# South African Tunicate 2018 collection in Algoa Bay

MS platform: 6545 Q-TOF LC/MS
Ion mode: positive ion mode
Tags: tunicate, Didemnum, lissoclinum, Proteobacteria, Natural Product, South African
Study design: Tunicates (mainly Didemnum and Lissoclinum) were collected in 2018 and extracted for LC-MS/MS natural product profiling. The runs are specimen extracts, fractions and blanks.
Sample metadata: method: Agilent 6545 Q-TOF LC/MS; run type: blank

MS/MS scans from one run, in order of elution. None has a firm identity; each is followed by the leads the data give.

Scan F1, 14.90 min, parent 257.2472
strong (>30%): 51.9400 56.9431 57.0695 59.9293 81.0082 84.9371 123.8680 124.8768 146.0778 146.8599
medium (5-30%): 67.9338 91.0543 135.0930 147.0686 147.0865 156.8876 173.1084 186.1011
Composition C16H33O2+; not identified further. A better scan would help confirm this. Some main peaks are unassigned, so the spectrum may be mixed.

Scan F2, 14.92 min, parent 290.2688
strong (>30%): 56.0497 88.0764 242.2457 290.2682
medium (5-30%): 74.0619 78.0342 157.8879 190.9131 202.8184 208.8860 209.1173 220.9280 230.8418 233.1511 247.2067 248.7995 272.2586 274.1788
Best ion formula, uncertain: C16H36NO3+.

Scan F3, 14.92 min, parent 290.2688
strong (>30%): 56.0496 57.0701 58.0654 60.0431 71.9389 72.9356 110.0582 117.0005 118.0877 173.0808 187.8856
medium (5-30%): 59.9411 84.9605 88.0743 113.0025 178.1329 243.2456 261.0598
Best ion formula, uncertain: C16H36NO3+. Some main peaks are unassigned, so the spectrum may be mixed.
